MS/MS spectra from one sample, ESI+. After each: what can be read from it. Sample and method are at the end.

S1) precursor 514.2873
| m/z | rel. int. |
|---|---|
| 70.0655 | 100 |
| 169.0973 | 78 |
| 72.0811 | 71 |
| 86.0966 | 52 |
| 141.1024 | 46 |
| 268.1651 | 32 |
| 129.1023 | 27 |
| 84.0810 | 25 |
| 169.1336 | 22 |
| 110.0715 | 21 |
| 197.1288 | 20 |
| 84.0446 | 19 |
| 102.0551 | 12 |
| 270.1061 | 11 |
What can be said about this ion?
Ion C23H40N5O8+, likely [M+H]+ of C23H39N5O8; structure open. This scan alone may not settle the call. Estimated probability 0.80. It comes off at 133 s.
Annotated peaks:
70.0655 = C4H8N+
72.0811 = C4H10N+
84.0446 = C4H6NO+
84.0810 = C5H10N+
86.0966 = C5H12N+
102.0551 = C4H8NO2+
110.0715 = C5H8N3+
141.1024 = C7H13N2O+
169.0973 = C8H13N2O2+
169.1336 = C9H17N2O+
197.1288 = C10H17N2O2+
268.1651 = C13H22N3O3+
Chance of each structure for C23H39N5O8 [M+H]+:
CCC(C)C(NC(=O)C1CCCN1C(=O)CNC(=O)C(N)C(C)C)C(=O)NC(CCC(=O)O)C(=O)O (in silico): 0.13
other: 0.87

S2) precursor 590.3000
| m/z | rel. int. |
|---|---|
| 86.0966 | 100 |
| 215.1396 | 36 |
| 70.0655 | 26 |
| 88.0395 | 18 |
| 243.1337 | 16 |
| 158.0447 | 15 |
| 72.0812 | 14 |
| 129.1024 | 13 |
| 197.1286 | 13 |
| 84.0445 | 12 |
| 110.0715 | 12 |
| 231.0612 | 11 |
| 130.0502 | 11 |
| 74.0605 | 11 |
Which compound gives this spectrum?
Best ion formula, uncertain: C29H44N5O6S+. This spectrum alone may not be enough to confirm it. Estimated probability 0.59. It comes off at 133 s.
Annotated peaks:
70.0655 = C4H8N+
72.0812 = C4H10N+
74.0605 = C3H8NO+
84.0445 = C4H6NO+
86.0966 = C5H12N+
88.0395 = C3H6NO2+
110.0715 = C5H8N3+
130.0502 = C5H8NO3+
158.0447 = C6H8NO4+
197.1286 = C10H17N2O2+
215.1396 = C10H19N2O3+
231.0612 = C8H11N2O6+
243.1337 = C11H19N2O4+

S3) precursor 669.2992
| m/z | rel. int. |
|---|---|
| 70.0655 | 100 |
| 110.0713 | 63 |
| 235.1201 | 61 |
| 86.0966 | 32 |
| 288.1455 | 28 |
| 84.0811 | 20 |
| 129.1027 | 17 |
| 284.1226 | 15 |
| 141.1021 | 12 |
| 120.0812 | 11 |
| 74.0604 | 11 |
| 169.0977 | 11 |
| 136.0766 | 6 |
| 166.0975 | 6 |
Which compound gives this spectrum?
Best ion formula, uncertain: C31H41N8O9+. Estimated probability 0.64. It comes off at 133 s.
Annotated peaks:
70.0655 = C4H8N+
74.0604 = C3H8NO+
84.0811 = C5H10N+
86.0966 = C5H12N+
110.0713 = C5H8N3+
120.0812 = C8H10N+
136.0766 = C8H10NO+
141.1021 = C7H13N2O+
166.0975 = C8H12N3O+
169.0977 = C8H13N2O2+
235.1201 = C11H15N4O2+

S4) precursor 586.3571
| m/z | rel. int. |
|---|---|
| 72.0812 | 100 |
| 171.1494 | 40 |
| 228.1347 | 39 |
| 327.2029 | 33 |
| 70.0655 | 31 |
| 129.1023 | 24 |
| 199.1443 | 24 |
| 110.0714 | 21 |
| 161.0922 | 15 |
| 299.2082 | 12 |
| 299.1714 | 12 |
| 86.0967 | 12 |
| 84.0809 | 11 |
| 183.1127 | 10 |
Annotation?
Ion C26H48N7O8+, likely [M+H]+ of C26H47N7O8; structure open. Estimated probability 0.71. It comes off at 134 s.
Annotated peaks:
70.0655 = C4H8N+
72.0812 = C4H10N+
84.0809 = C5H10N+
86.0967 = C5H12N+
110.0714 = C5H8N3+
161.0922 = C6H13N2O3+
171.1494 = C9H19N2O+
183.1127 = C9H15N2O2+
199.1443 = C10H19N2O2+
228.1347 = C10H18N3O3+
299.2082 = C14H27N4O3+

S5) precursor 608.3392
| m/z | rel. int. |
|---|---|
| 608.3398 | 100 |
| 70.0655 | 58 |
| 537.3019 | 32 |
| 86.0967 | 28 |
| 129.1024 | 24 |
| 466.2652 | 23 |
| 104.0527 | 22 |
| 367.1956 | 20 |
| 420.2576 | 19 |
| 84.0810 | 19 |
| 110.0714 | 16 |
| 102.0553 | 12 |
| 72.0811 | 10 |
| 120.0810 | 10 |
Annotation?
Best ion formula, uncertain: C26H47N7NaO8+. Estimated probability 0.71. It comes off at 134 s.
Annotated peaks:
70.0655 = C4H8N+
72.0811 = C4H10N+
84.0810 = C5H10N+
86.0967 = C5H12N+
102.0553 = C4H8NO2+
110.0714 = C5H8N3+
120.0810 = C8H10N+
367.1956 = C15H28N4NaO5+
608.3398 = precursor

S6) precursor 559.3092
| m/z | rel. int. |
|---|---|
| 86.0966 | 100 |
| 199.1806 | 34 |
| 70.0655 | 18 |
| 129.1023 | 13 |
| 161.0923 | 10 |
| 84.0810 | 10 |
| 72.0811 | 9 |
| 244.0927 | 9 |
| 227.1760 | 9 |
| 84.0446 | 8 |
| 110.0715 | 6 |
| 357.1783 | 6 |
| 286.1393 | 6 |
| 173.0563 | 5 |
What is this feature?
Ion C24H43N6O9+, likely [M+H]+ of C24H42N6O9; structure open. This scan alone may not settle the call. Estimated probability 0.85. It comes off at 134 s.
Annotated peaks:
70.0655 = C4H8N+
72.0811 = C4H10N+
84.0446 = C4H6NO+
84.0810 = C5H10N+
86.0966 = C5H12N+
110.0715 = C5H8N3+
161.0923 = C6H13N2O3+
199.1806 = C11H23N2O+
227.1760 = C12H23N2O2+
244.0927 = C9H14N3O5+
286.1393 = C12H20N3O5+
357.1783 = C15H25N4O6+

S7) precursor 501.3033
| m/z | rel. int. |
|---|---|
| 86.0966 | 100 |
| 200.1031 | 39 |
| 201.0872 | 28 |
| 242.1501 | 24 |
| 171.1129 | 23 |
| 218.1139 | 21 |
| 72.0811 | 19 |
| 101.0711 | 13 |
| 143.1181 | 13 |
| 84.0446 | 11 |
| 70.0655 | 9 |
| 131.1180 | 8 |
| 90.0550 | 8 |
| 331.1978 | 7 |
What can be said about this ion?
Ion C22H41N6O7+, likely [M+H]+ of C22H40N6O7; structure open. Likely class: Carboxylic acids and derivatives. Estimated probability 0.73. It comes off at 135 s.
Annotated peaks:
70.0655 = C4H8N+
72.0811 = C4H10N+
84.0446 = C4H6NO+
86.0966 = C5H12N+
90.0550 = C3H8NO2+
101.0711 = C4H9N2O+
131.1180 = C6H15N2O+
143.1181 = C7H15N2O+
171.1129 = C8H15N2O2+
200.1031 = C8H14N3O3+
201.0872 = C8H13N2O4+
218.1139 = C8H16N3O4+
242.1501 = C11H20N3O3+
331.1978 = C14H27N4O5+

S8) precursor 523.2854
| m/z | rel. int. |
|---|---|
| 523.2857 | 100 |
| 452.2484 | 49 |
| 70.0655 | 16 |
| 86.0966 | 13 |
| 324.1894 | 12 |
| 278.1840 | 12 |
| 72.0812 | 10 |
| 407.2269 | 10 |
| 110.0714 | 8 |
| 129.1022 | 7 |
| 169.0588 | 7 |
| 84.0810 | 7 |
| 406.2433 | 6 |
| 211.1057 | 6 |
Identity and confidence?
Ion C22H40N6NaO7+, likely [M+Na]+ of C22H40N6O7; structure open. Estimated probability 0.75. It comes off at 136 s.
Annotated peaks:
70.0655 = C4H8N+
72.0812 = C4H10N+
84.0810 = C5H10N+
86.0966 = C5H12N+
110.0714 = C5H8N3+
169.0588 = C5H10N2NaO3+
211.1057 = C8H16N2NaO3+
278.1840 = C13H25N3NaO2+
406.2433 = C18H33N5NaO4+
452.2484 = C19H35N5NaO6+ (C3H5NO lost)
523.2857 = precursor

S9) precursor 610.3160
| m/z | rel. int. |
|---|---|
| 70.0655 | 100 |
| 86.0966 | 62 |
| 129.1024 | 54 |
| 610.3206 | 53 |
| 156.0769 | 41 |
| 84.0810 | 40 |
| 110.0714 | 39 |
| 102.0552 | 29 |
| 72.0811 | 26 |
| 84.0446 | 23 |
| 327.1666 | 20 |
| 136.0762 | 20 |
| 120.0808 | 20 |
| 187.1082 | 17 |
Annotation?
Small ions: 156.0769 C6H10N3O2+, 136.0762 C8H10NO+, 120.0808 C8H10N+, 110.0714 C5H8N3+, 102.0552 C4H8NO2+, 86.0966 C5H12N+, 84.0810 C5H10N+, 84.0446 C4H6NO+, 72.0811 C4H10N+, 70.0655 C4H8N+. Possible markers: 136.0762 (tyrosine immonium), 120.0808 (phenylalanine immonium), 110.0714 (histidine immonium). It comes off at 136 s.

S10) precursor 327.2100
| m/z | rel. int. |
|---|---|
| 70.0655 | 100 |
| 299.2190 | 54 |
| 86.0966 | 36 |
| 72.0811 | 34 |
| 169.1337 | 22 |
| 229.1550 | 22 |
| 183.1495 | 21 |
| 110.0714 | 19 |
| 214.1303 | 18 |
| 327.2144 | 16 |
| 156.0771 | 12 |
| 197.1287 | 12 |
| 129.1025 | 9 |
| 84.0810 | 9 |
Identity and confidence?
Small ions: 169.1337 C9H17N2O+, 110.0714 C5H8N3+, 86.0966 C5H12N+, 84.0810 C5H10N+, 72.0811 C4H10N+, 70.0655 C4H8N+. Possible markers: 110.0714 (histidine immonium), 86.0966 (leucine or isoleucine immonium), 70.0655 (proline immonium). It comes off at 139 s.

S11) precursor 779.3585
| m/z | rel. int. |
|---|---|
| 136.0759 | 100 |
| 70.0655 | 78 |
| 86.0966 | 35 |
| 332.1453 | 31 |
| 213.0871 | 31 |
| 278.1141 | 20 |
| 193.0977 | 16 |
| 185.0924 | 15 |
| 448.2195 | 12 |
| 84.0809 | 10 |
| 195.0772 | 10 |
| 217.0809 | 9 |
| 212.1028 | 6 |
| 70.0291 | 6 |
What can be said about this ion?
Ion C34H51N8O13+, likely [M+H]+ of C34H50N8O13; structure open. Estimated probability 0.79. It comes off at 140 s.
Annotated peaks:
70.0291 = C3H4NO+
70.0655 = C4H8N+
84.0809 = C5H10N+
86.0966 = C5H12N+
136.0759 = C8H10NO+
185.0924 = C8H13N2O3+
193.0977 = C10H13N2O2+
195.0772 = C9H11N2O3+
212.1028 = C9H14N3O3+
213.0871 = C9H13N2O4+
332.1453 = C13H22N3O7+

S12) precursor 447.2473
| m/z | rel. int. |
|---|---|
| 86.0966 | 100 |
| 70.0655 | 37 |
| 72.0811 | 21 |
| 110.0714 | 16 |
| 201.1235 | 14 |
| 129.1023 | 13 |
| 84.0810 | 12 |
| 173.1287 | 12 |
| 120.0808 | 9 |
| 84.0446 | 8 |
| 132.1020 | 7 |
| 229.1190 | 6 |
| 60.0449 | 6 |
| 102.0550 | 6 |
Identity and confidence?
Ion C19H35N4O8+, likely [M+H]+ of C19H34N4O8; structure open. Estimated probability 0.82. It comes off at 140 s.
Annotated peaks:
60.0449 = C2H6NO+
70.0655 = C4H8N+
72.0811 = C4H10N+
84.0446 = C4H6NO+
84.0810 = C5H10N+
86.0966 = C5H12N+
102.0550 = C4H8NO2+
110.0714 = C5H8N3+
120.0808 = C8H10N+
132.1020 = C6H14NO2+
173.1287 = C8H17N2O2+
201.1235 = C9H17N2O3+
229.1190 = C10H17N2O4+

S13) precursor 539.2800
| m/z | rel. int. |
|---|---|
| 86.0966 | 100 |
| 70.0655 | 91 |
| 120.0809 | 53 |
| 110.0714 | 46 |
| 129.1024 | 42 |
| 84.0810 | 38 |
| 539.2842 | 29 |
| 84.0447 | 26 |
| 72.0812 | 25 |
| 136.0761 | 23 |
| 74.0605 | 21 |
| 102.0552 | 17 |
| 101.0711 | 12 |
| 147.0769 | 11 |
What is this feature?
Best ion formula, uncertain: C24H39N6O8+. This ion alone may not settle the call. Estimated probability 0.80. It comes off at 141 s.
Annotated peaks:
70.0655 = C4H8N+
72.0812 = C4H10N+
74.0605 = C3H8NO+
84.0447 = C4H6NO+
84.0810 = C5H10N+
86.0966 = C5H12N+
101.0711 = C4H9N2O+
102.0552 = C4H8NO2+
110.0714 = C5H8N3+
120.0809 = C8H10N+
136.0761 = C8H10NO+
147.0769 = C5H11N2O3+
539.2842 = precursor

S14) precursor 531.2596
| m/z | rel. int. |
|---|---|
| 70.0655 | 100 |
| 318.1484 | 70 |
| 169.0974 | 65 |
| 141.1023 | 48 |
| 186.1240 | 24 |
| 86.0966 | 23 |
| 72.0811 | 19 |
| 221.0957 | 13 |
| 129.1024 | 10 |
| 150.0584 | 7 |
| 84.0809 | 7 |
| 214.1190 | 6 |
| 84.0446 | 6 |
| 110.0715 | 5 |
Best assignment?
Best ion formula, uncertain: C22H39N6O7S+. Estimated probability 0.70. It comes off at 142 s.
Annotated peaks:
70.0655 = C4H8N+
72.0811 = C4H10N+
84.0446 = C4H6NO+
84.0809 = C5H10N+
86.0966 = C5H12N+
110.0715 = C5H8N3+
141.1023 = C7H13N2O+
150.0584 = C5H12NO2S+
169.0974 = C8H13N2O2+
186.1240 = C8H16N3O2+
214.1190 = C9H16N3O3+
Chance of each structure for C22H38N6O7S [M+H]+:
CSCCC(NC(=O)C(C)NC(=O)C1CCCN1C(=O)C(NC(=O)C(N)CC(N)=O)C(C)C)C(=O)O (in silico): 0.17
other: 0.83

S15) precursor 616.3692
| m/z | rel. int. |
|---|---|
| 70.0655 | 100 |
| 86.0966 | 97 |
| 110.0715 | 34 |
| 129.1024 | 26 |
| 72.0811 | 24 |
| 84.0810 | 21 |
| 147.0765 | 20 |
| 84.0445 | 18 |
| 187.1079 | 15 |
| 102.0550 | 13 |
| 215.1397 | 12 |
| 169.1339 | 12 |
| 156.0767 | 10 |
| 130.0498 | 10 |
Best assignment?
Ion C27H50N7O9+, likely [M+H]+ of C27H49N7O9; structure open. Estimated probability 0.78. It comes off at 144 s.
Annotated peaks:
70.0655 = C4H8N+
72.0811 = C4H10N+
84.0445 = C4H6NO+
84.0810 = C5H10N+
86.0966 = C5H12N+
102.0550 = C4H8NO2+
110.0715 = C5H8N3+
130.0498 = C5H8NO3+
147.0765 = C5H11N2O3+
156.0767 = C6H10N3O2+
169.1339 = C9H17N2O+
187.1079 = C8H15N2O3+
215.1397 = C10H19N2O3+

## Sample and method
Sample origin: Mus musculus
Mass spectrometer: Q Exactive
Sample: method: reverse phase C18, positive ESI, Q Exactive; material: stomach; extract: methanol-water (1:1)
Data set: ABX 3D Mouse Plates 1-16
